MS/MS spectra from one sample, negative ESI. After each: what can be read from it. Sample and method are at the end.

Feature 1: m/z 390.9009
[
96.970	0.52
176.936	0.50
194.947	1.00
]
Reads as inorganic or metal-containing ion.

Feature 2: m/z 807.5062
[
90.993	0.15
96.970	0.14 [H2O4P-]
135.973	0.19
241.012	0.25 [C6H10O8P-]
255.233	1.00 [C16H31O2-]
283.264	0.25 [C18H35O2-]
410.730	0.19
445.863	0.18
807.505	0.65 [C41H76O13P- (precursor)]
]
Likely formula C41H77O13P ([M-H]-, ion C41H76O13P-). Class: Glycerophospholipids.

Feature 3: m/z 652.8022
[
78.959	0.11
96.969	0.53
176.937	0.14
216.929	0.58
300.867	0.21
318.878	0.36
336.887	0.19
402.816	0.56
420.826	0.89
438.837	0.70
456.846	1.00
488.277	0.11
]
Reads as inorganic or metal-containing ion.

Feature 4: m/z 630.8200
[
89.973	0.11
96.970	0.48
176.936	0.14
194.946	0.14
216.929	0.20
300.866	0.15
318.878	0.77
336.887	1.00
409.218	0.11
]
Reads as inorganic or metal-containing ion.

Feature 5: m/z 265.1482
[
96.960	0.29 [HO4S-]
265.148	1.00 [C12H25O4S- (precursor)]
]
Likely formula C12H26O4S ([M-H]-, ion C12H25O4S-).
Possible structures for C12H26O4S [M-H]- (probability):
0.30 Dodecyl sulfate, CCCCCCCCCCCCOS(=O)(=O)O
0.70 not listed

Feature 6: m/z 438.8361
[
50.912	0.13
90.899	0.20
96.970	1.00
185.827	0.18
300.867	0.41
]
Reads as inorganic or metal-containing ion.

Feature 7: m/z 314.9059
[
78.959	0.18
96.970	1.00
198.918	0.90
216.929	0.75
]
Reads as inorganic or metal-containing ion.

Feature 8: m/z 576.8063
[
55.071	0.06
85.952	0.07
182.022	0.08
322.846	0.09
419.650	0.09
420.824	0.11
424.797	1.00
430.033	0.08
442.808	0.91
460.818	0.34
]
Reads as inorganic or metal-containing ion.

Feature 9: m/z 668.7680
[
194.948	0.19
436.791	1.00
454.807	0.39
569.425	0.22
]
Reads as inorganic or metal-containing ion.

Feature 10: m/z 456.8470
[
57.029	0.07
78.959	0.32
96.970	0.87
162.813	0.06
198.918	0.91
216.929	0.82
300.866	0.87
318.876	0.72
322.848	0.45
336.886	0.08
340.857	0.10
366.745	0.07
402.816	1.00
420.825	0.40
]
Reads as inorganic or metal-containing ion.

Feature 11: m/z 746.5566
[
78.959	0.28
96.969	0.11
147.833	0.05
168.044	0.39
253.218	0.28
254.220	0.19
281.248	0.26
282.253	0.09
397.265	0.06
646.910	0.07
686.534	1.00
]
Probably SM 34:2;O2, C39H77N2O6P, as [M+HCOO]-. What was isolated is the M+1 isotope of that ion.

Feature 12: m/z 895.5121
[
78.959	0.18
96.960	0.27
96.970	1.00
132.080	0.15
279.233	0.83 [C18H31O2-]
281.247	0.21
307.265	0.88 [C20H35O2-]
797.532	0.61
]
Probably PI 36:3, C45H81O13P, as [M+Cl]-. This ion alone may not settle the call.

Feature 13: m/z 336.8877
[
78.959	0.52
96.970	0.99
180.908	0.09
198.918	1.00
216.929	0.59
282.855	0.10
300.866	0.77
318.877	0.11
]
Reads as inorganic or metal-containing ion.

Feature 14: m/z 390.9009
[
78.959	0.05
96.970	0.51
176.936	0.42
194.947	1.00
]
Reads as inorganic or metal-containing ion.

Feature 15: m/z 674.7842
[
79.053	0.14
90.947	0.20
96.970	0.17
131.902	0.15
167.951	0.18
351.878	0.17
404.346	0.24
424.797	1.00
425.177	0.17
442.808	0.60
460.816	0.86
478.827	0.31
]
Reads as inorganic or metal-containing ion.

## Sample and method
Sample origin: Homo sapiens
Instrument: Thermo Q Exactive Orbitrap
Strain: LNCaP AI
Method: negative polarity, reversed-phase C18
Extract: butanol-methanol (1:1)
Material: LNCaP AI cells
Sample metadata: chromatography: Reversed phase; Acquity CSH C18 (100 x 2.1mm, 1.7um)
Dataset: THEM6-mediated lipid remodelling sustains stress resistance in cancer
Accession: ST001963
